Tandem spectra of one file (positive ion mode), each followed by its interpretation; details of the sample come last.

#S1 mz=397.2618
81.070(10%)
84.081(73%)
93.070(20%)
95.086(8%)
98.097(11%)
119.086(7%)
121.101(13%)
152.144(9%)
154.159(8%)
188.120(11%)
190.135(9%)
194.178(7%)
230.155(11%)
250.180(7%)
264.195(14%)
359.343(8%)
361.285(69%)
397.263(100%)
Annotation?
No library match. No formula scored well. Small ions: 154.159 C10H20N+, 152.144 C10H18N+, 119.086 C9H11+, 98.097 C6H12N+, 95.086 C7H11+, 93.070 C7H9+, 84.081 C5H10N+, 81.070 C6H9+. Elutes at 7.7 min.

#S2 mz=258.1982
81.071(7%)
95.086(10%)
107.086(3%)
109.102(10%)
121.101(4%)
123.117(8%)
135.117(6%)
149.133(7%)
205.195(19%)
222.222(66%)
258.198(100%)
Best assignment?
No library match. No formula scored well. Neutral losses: HCl to 222.222. Small ions: 149.133 C11H17+, 135.117 C10H15+, 123.117 C9H15+, 109.102 C8H13+, 95.086 C7H11+, 81.071 C6H9+. Elutes at 8.0 min.

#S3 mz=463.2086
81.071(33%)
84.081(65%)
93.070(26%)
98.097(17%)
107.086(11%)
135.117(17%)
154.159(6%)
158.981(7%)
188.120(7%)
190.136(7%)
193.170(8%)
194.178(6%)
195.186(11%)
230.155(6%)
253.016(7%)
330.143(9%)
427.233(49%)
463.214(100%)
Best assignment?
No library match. No formula scored well. Neutral losses: HCl to 427.233. Small ions: 154.159 C10H20N+, 135.117 C10H15+, 107.086 C8H11+, 98.097 C6H12N+, 93.070 C7H9+, 84.081 C5H10N+, 81.071 C6H9+. Elutes at 8.5 min.

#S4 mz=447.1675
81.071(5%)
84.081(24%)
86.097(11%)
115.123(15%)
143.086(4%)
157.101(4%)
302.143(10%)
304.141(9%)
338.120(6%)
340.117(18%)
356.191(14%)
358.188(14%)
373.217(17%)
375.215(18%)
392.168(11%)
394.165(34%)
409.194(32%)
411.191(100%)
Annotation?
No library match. No formula scored well. Neutral losses: HCl to 411.191. Small ions: 115.123 C6H15N2+, 86.097 C5H12N+, 84.081 C5H10N+. Elutes at 7.8 min.

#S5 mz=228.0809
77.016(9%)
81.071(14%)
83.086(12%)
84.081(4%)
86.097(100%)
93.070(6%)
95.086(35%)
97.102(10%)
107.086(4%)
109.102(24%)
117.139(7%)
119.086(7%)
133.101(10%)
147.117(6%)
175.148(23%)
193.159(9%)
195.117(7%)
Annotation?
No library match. No formula scored well. Small ions: 119.086 C9H11+, 109.102 C8H13+, 97.102 C7H13+, 95.086 C7H11+, 93.070 C7H9+, 86.097 C5H12N+, 83.086 C6H11+, 81.071 C6H9+. Elutes at 8.1 min.

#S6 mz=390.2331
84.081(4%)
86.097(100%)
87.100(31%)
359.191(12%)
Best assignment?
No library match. No formula scored well. Neutral losses: CH5N to 359.191. Small ions: 86.097 C5H12N+. Elutes at 7.6 min.

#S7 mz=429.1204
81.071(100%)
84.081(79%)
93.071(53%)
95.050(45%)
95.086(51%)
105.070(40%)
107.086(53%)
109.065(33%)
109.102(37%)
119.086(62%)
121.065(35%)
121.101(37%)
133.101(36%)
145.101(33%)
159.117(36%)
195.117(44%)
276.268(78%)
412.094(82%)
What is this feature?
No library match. Formula candidates: C23H17N4O5+ 0.23; C18H22N4NaO5S+ 0.16. Neutral losses: NH3 to 412.094. Small ions: 119.086 C9H11+, 107.086 C8H11+, 105.070 C8H9+, 95.086 C7H11+, 95.050 C6H7O+, 93.071 C7H9+, 84.081 C5H10N+, 81.071 C6H9+. Elutes at 8.0 min.

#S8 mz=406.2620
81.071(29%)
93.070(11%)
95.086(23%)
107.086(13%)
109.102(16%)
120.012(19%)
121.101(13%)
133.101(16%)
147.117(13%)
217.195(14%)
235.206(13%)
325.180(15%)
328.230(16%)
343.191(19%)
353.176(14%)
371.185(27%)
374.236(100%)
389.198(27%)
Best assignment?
Assigned ions: 374.236 C19H36NO4S+, 81.071 C6H9+. Ion formula probably C20H40NO5S+. Confidence 0.82. Elutes at 8.2 min.

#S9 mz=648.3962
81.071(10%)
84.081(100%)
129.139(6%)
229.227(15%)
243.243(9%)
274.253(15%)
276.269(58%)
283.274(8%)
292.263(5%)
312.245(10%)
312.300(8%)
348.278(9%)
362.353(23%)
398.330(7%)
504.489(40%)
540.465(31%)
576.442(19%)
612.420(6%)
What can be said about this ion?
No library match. No formula scored well. Small ions: 129.139 C7H17N2+, 84.081 C5H10N+, 81.071 C6H9+. Elutes at 7.7 min.

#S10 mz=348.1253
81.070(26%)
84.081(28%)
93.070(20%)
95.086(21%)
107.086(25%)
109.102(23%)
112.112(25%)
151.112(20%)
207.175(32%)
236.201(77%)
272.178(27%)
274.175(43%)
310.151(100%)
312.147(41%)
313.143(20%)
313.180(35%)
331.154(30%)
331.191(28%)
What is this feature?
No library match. No formula scored well. Small ions: 151.112 C10H15O+, 112.112 C7H14N+, 109.102 C8H13+, 107.086 C8H11+, 95.086 C7H11+, 93.070 C7H9+, 84.081 C5H10N+, 81.070 C6H9+. Elutes at 8.2 min.

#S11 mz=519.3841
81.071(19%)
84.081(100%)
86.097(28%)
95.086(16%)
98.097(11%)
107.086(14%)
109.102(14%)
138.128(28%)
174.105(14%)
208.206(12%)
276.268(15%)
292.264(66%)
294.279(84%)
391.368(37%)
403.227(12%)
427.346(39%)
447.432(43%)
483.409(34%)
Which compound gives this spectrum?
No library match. No formula scored well. Neutral losses: HCl to 483.409. Small ions: 138.128 C9H16N+, 109.102 C8H13+, 107.086 C8H11+, 98.097 C6H12N+, 95.086 C7H11+, 86.097 C5H12N+, 84.081 C5H10N+, 81.071 C6H9+. Elutes at 8.0 min.

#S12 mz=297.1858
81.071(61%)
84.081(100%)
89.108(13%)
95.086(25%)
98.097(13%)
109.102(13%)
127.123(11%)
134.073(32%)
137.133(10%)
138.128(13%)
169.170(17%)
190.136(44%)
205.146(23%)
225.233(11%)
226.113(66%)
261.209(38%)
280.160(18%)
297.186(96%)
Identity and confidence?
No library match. No formula scored well. Neutral losses: NH3 to 280.160, HCl to 261.209. Small ions: 169.170 C10H21N2+, 138.128 C9H16N+, 109.102 C8H13+, 98.097 C6H12N+, 95.086 C7H11+, 89.108 C4H13N2+, 84.081 C5H10N+, 81.071 C6H9+. Elutes at 8.3 min.

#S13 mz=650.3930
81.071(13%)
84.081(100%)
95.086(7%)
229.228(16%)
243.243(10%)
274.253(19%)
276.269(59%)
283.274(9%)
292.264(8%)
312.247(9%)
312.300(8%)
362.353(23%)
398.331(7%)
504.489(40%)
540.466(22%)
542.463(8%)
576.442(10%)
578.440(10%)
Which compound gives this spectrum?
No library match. No formula scored well. Small ions: 95.086 C7H11+, 84.081 C5H10N+, 81.071 C6H9+. Elutes at 7.7 min.

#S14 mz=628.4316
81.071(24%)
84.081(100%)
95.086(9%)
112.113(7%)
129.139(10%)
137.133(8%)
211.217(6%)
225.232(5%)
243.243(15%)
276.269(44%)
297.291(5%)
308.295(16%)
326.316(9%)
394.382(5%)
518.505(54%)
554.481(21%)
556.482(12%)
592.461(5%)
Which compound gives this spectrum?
Fragment formulas: 308.295 C20H38NO+, 276.269 C19H34N+, 243.243 C14H31N2O+, 129.139 C7H17N2+, 84.081 C5H10N+, 81.071 C6H9+. Ion formula probably C36H58N3O6+. Confidence 0.81. Elutes at 8.0 min.

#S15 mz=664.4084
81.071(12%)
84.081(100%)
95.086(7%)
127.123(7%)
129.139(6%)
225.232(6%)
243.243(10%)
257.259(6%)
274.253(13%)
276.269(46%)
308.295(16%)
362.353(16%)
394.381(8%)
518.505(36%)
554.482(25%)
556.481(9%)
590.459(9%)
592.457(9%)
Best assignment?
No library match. No formula scored well. Small ions: 129.139 C7H17N2+, 127.123 C7H15N2+, 95.086 C7H11+, 84.081 C5H10N+, 81.071 C6H9+. Elutes at 8.4 min.

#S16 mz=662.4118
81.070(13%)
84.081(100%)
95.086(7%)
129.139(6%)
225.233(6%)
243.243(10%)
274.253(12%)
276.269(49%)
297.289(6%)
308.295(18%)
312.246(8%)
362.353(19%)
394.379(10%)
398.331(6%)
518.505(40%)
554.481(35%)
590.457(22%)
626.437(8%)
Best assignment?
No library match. No formula scored well. Small ions: 129.139 C7H17N2+, 95.086 C7H11+, 84.081 C5H10N+, 81.070 C6H9+. Elutes at 8.5 min.

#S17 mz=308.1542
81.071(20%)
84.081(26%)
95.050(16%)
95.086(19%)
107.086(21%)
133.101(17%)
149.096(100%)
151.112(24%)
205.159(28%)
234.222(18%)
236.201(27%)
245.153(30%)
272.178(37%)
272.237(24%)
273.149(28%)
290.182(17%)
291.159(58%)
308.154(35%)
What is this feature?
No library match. No formula scored well. Neutral losses: HCl to 272.178. Small ions: 151.112 C10H15O+, 149.096 C10H13O+, 107.086 C8H11+, 95.086 C7H11+, 95.050 C6H7O+, 84.081 C5H10N+, 81.071 C6H9+. Elutes at 8.3 min.

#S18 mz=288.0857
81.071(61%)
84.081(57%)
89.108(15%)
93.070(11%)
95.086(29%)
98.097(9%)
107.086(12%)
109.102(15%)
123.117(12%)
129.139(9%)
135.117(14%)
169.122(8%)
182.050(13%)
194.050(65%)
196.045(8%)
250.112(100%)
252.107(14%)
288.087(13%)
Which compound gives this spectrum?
Ion formula probably C11H17ClN5S+. What was isolated is the M+2 isotope of that ion. Confidence 0.70. Elutes at 7.7 min.

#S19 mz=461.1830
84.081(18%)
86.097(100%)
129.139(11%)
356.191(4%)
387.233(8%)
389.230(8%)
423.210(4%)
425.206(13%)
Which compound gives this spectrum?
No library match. No formula scored well. Small ions: 129.139 C7H17N2+, 86.097 C5H12N+, 84.081 C5H10N+. Elutes at 7.9 min.

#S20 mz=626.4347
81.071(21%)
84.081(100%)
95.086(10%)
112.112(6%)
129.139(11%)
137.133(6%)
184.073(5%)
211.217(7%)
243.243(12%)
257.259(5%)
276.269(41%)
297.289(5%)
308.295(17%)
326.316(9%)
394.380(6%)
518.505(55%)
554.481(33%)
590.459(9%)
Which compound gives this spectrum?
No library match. No formula scored well. Small ions: 137.133 C10H17+, 129.139 C7H17N2+, 112.112 C7H14N+, 95.086 C7H11+, 84.081 C5H10N+, 81.071 C6H9+. Elutes at 8.0 min.

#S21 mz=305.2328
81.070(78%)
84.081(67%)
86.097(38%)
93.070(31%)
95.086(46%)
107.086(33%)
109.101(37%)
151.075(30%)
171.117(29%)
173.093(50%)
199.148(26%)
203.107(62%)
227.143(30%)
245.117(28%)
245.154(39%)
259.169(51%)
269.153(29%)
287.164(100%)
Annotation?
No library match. No formula scored well. Small ions: 95.086 C7H11+, 93.070 C7H9+, 86.097 C5H12N+, 84.081 C5H10N+, 81.070 C6H9+. Elutes at 8.2 min.

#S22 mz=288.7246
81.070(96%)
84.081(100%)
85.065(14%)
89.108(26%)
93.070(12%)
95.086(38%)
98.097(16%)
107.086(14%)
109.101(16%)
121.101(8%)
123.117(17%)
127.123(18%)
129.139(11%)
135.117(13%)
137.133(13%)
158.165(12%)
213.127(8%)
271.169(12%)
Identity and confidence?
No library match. No formula scored well. Small ions: 85.065 C5H9O+, 84.081 C5H10N+, 81.070 C6H9+. Elutes at 7.8 min.

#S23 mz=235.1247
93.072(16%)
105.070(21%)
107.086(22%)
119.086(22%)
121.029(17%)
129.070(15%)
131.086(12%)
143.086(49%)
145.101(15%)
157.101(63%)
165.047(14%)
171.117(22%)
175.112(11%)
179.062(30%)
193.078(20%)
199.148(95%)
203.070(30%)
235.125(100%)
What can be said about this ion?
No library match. Formula candidates: C15H20Cl+ 0.17. Neutral losses: HCl to 199.148, C3H6 to 193.078, C4H8 to 179.062. Small ions: 171.117 C13H15+, 157.101 C12H13+, 145.101 C11H13+, 143.086 C11H11+, 129.070 C10H9+, 119.086 C9H11+, 107.086 C8H11+, 105.070 C8H9+. Elutes at 7.6 min.

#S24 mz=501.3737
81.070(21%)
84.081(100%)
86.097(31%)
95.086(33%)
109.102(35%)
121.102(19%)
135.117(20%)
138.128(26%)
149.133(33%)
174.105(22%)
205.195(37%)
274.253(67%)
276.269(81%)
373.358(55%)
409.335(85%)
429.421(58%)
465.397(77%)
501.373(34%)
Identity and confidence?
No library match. No formula scored well. Small ions: 149.133 C11H17+, 138.128 C9H16N+, 135.117 C10H15+, 109.102 C8H13+, 95.086 C7H11+, 86.097 C5H12N+, 84.081 C5H10N+, 81.070 C6H9+. Elutes at 8.2 min.

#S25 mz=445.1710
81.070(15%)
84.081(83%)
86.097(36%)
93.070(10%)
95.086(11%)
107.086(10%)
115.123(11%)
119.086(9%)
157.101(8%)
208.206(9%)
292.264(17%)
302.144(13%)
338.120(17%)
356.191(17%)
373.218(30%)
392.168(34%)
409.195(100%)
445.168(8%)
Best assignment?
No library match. Formula candidates: C24H30ClN2O2S+ 0.31. Neutral losses: HCl to 409.195. Small ions: 119.086 C9H11+, 115.123 C6H15N2+, 107.086 C8H11+, 95.086 C7H11+, 93.070 C7H9+, 86.097 C5H12N+, 84.081 C5H10N+, 81.070 C6H9+. Elutes at 7.8 min.

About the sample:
Source given for the study: environmental samples
Acquired on: Q Exactive
Preparation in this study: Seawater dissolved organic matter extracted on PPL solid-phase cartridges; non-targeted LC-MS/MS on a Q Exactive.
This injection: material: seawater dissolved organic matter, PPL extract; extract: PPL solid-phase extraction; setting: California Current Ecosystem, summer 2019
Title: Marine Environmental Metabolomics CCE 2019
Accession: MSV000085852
